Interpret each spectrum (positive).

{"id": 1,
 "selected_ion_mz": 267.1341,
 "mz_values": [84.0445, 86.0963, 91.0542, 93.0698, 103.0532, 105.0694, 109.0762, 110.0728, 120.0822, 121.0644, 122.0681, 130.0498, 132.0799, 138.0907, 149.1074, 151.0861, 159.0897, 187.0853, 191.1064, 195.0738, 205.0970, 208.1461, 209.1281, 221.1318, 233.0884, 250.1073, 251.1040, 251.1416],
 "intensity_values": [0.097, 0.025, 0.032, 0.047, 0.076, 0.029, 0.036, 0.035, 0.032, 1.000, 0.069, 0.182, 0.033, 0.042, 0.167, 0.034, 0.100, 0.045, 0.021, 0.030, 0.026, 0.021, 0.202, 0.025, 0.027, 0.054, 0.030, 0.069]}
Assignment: [M+H]+ of C13H18N2O4; best candidate, uncertain: gamma-glutamyltyramine, NC(CCC(=O)NCCc1ccc(O)cc1)C(=O)O. Class: Carboxylic acids and derivatives. Estimated probability 0.65. Elutes at 0.6 min.
Candidates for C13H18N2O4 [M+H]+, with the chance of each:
gamma-glutamyltyramine, NC(CCC(=O)NCCc1ccc(O)cc1)C(=O)O 65%
something else 35%

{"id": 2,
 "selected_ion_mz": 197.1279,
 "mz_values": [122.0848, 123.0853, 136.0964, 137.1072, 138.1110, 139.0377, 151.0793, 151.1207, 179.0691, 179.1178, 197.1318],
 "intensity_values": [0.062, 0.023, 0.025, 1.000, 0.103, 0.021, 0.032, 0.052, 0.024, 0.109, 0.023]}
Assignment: Neutral losses: H2O to 179.1178, C2H4O2 to 137.1072. Best ion formula, uncertain: C10H17N2O2+. This spectrum alone may not be enough to confirm it. Estimated probability 0.74. Elutes at 0.6 min.

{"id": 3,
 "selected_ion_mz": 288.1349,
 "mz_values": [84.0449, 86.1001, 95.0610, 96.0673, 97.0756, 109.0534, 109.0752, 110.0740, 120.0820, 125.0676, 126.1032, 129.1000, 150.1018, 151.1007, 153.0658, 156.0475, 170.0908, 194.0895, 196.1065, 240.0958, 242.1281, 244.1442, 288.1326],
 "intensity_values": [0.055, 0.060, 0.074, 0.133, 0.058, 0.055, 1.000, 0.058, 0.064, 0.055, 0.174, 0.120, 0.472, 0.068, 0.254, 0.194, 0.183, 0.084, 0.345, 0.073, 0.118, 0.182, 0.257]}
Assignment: Neutral losses: CO2 to 244.1442, CH2O2 to 242.1281. Best ion formula, uncertain: C15H18N3O3+. Estimated probability 0.67. Elutes at 0.8 min.

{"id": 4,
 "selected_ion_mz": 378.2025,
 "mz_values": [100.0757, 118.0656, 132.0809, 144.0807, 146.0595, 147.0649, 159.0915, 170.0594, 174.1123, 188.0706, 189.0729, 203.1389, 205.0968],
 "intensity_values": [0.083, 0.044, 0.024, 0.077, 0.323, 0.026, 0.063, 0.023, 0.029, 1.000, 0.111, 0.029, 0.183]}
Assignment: By mass alone: 159.0915 C10H11N2+, 144.0807 C10H10N+, 100.0757 C5H10NO+. Ranked ion formulas (unconfirmed): C19H28N3O5+, score 0.49; C15H34NNaO6P+, score 0.13. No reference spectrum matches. Elutes at 0.9 min.

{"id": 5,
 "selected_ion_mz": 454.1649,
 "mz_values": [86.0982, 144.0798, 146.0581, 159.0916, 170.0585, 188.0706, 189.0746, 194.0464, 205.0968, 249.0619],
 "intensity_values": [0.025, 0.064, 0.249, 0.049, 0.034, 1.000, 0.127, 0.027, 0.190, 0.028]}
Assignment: By mass alone: 144.0798 C10H10N+. Ranked ion formulas (unconfirmed): C20H28N3O7S+, score 0.35. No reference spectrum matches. Elutes at 0.9 min.

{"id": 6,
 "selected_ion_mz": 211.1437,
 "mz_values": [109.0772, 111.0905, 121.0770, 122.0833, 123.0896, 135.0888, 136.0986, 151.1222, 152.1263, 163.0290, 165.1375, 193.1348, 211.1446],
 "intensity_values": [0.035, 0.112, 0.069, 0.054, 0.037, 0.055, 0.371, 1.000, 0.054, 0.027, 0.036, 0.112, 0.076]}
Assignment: Neutral losses: C2H4O2 to 151.1222. Likely formula C11H18N2O2 ([M+H]+, ion C11H19N2O2+). Estimated probability 0.85. Elutes at 1.1 min.

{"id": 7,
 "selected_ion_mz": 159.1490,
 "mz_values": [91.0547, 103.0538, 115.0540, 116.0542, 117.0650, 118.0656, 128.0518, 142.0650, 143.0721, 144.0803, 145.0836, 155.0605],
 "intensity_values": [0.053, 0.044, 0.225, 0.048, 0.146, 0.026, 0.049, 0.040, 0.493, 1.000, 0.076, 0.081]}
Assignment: No confident formula. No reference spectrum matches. Elutes at 1.2 min.

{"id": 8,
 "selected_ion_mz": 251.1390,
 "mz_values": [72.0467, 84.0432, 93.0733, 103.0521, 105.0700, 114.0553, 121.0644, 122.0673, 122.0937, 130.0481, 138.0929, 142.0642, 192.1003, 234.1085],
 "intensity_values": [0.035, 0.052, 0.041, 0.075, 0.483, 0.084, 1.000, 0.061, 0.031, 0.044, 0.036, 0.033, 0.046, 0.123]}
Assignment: Likely formula C13H18N2O3 ([M+H]+, ion C13H19N2O3+). Class: Carboxylic acids and derivatives. A better scan would help confirm this. Estimated probability 0.90. Elutes at 2.0 min.
Candidates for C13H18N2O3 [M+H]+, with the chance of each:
2-amino-5-oxo-5-(2-phenylethylamino)pentanoic acid, NC(CCC(=O)NCCc1ccccc1)C(=O)O (in silico) 21%
something else 79%

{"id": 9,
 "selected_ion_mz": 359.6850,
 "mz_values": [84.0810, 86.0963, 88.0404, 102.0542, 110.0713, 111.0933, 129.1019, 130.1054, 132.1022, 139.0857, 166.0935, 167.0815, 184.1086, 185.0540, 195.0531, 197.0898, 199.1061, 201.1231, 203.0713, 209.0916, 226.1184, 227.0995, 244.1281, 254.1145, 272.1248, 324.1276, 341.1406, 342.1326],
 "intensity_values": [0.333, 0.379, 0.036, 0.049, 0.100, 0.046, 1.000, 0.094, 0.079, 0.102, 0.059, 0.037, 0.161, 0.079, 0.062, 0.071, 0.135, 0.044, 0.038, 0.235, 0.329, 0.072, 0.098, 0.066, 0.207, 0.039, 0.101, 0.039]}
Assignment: By mass alone: 132.1022 C6H14NO2+, 86.0963 C5H12N+, 84.0810 C5H10N+. Often a marker: 86.0963 (leucine or isoleucine immonium), 84.0810 (lysine or pipecolate immonium); isomers are possible. No confident formula. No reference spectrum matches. Elutes at 2.8 min.

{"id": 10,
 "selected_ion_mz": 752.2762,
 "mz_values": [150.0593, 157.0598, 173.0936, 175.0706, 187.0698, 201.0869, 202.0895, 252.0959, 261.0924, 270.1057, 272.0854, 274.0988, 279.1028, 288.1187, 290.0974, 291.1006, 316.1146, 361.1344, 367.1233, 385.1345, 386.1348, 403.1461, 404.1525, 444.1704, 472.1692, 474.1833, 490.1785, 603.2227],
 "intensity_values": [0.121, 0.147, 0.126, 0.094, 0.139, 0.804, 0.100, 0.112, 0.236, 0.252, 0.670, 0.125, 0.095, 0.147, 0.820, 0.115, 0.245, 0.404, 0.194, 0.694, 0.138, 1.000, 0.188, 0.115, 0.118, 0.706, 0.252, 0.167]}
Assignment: By mass alone: 157.0598 C6H9N2O3+. No confident formula. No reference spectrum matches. Elutes at 2.9 min.

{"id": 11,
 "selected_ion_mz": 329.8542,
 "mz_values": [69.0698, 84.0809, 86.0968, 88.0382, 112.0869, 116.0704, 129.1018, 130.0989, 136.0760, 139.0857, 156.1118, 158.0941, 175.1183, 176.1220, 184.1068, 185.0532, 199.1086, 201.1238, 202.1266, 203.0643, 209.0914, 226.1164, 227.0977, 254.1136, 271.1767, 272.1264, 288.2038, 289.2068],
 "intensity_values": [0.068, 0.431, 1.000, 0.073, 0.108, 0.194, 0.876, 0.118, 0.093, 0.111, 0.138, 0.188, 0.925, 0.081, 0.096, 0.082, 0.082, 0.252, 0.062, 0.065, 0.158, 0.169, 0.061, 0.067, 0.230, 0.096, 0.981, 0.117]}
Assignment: By mass alone: 116.0704 C5H10NO2+, 86.0968 C5H12N+, 84.0809 C5H10N+, 69.0698 C5H9+. Often a marker: 86.0968 (leucine or isoleucine immonium), 84.0809 (lysine or pipecolate immonium); isomers are possible. No confident formula. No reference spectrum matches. Elutes at 3.0 min.

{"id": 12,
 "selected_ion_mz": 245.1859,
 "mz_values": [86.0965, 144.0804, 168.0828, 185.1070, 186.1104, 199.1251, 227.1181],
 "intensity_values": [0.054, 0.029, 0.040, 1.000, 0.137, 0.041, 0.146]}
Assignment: Best ion formula, uncertain: C12H25N2O3+. Much of the strong signal is not assigned to this ion. Elutes at 3.0 min.

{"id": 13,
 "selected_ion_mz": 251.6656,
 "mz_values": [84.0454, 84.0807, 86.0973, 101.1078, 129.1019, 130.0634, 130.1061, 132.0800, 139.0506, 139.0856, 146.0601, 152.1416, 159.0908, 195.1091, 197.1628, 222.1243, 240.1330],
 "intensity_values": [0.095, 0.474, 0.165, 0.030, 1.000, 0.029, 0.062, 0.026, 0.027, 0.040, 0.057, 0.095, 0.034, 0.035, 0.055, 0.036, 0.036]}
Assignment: No confident formula. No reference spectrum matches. Elutes at 3.0 min.

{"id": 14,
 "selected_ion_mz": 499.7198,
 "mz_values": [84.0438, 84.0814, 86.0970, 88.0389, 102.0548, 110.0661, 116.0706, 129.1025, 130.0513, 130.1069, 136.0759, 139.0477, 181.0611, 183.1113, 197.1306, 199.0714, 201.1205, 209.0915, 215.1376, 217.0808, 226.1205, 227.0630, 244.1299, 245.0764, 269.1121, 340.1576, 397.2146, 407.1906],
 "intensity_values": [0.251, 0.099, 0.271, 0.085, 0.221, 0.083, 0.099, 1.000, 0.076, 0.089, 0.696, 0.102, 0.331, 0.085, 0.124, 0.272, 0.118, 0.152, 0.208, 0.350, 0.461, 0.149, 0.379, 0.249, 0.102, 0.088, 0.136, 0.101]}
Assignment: By mass alone: 136.0759 C8H10NO+, 129.1025 C6H13N2O+, 116.0706 C5H10NO2+, 102.0548 C4H8NO2+, 88.0389 C3H6NO2+, 86.0970 C5H12N+, 84.0814 C5H10N+, 84.0438 C4H6NO+. Often a marker: 136.0759 (tyrosine immonium), 86.0970 (leucine or isoleucine immonium), 84.0438 (glutamate or glutamine fragment); isomers are possible. No confident formula. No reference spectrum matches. Elutes at 3.1 min.

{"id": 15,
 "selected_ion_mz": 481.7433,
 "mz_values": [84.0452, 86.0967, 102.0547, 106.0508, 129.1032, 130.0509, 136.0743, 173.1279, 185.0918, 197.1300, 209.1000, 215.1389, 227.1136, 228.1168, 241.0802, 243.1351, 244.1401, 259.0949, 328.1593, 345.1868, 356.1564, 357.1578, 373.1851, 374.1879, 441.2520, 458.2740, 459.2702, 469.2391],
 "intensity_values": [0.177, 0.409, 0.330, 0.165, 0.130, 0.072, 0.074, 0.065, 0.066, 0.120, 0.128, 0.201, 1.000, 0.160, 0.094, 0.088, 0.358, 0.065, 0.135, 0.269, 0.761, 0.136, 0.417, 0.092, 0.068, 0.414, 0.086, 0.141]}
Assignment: By mass alone: 102.0547 C4H8NO2+, 86.0967 C5H12N+, 84.0452 C4H6NO+. Often a marker: 86.0967 (leucine or isoleucine immonium), 84.0452 (glutamate or glutamine fragment); isomers are possible. No confident formula. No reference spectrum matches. Elutes at 3.1 min.

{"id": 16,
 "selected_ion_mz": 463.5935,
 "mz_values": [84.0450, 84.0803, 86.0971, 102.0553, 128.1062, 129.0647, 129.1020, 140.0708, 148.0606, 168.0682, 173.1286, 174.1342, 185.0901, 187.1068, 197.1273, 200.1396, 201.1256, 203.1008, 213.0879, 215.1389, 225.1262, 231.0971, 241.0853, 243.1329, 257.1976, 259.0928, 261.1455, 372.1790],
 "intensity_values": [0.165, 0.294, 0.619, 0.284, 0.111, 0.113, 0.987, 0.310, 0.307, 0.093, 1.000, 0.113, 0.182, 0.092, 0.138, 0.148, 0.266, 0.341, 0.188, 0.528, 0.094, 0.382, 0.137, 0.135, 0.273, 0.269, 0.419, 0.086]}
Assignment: By mass alone: 140.0708 C7H10NO2+, 102.0553 C4H8NO2+, 86.0971 C5H12N+, 84.0803 C5H10N+, 84.0450 C4H6NO+. Often a marker: 86.0971 (leucine or isoleucine immonium), 84.0803 (lysine or pipecolate immonium), 84.0450 (glutamate or glutamine fragment); isomers are possible. No confident formula. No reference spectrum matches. Elutes at 3.2 min.

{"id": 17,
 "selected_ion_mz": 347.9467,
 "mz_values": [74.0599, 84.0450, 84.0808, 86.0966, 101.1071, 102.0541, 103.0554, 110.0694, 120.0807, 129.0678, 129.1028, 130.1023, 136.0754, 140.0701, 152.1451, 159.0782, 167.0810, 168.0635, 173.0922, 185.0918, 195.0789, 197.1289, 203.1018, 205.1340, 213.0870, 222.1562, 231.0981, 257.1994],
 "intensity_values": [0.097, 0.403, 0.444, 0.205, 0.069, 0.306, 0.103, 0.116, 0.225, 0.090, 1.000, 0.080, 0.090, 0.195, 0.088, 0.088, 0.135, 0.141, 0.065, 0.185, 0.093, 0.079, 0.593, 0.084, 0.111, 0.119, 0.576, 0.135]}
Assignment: By mass alone: 129.1028 C6H13N2O+, 120.0807 C8H10N+, 102.0541 C4H8NO2+, 101.1071 C5H13N2+, 86.0966 C5H12N+, 84.0808 C5H10N+, 84.0450 C4H6NO+, 74.0599 C3H8NO+. Often a marker: 120.0807 (phenylalanine immonium), 86.0966 (leucine or isoleucine immonium), 84.0808 (lysine or pipecolate immonium); isomers are possible. No confident formula. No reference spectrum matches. Elutes at 3.2 min.

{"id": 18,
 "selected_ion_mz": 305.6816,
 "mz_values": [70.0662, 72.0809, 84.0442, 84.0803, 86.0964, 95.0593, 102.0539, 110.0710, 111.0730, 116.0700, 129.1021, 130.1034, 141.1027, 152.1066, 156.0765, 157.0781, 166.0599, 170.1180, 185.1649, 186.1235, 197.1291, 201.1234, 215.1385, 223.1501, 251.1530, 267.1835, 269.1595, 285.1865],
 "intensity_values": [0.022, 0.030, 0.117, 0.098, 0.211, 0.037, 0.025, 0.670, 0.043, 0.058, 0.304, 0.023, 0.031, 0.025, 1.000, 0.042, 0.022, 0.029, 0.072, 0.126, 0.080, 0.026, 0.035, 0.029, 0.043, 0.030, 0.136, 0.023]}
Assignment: By mass alone: 86.0964 C5H12N+, 84.0803 C5H10N+, 84.0442 C4H6NO+. Often a marker: 86.0964 (leucine or isoleucine immonium); isomers are possible. No confident formula. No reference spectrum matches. Elutes at 3.2 min.

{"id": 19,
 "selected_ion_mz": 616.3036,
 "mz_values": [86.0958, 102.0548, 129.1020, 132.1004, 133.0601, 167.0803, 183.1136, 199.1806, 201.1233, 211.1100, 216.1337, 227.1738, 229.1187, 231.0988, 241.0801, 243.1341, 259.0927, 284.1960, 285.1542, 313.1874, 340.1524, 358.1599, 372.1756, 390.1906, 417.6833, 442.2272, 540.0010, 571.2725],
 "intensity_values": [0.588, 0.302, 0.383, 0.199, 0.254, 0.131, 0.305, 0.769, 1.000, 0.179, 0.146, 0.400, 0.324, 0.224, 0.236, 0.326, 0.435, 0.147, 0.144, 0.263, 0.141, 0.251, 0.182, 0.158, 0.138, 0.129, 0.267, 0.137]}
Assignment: By mass alone: 102.0548 C4H8NO2+, 86.0958 C5H12N+. Often a marker: 86.0958 (leucine or isoleucine immonium); isomers are possible. No confident formula. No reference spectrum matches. Elutes at 3.2 min.

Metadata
Source given for the study: food metagenome
Instrument: maXis
Study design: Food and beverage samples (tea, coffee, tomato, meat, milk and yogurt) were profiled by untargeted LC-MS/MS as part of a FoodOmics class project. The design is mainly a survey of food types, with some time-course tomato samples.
Extract: ethanol
Method: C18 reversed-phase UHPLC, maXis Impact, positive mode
Material: turkey
Study: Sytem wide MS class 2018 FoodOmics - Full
